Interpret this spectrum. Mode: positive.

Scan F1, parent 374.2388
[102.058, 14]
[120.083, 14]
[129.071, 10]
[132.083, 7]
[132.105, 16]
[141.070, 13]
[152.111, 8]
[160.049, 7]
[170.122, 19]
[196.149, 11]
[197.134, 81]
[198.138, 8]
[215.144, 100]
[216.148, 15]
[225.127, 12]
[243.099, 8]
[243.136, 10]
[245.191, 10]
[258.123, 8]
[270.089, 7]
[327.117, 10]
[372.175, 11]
Small ions: 141.070 C11H9+, 129.071 C10H9+. Elutes at 210 s.

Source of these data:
The study covers: Homo sapiens, Rattus norvegicus
Acquired on: maXis
Preparation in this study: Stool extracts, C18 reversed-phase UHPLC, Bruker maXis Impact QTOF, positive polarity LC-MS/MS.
Material: stool
Method: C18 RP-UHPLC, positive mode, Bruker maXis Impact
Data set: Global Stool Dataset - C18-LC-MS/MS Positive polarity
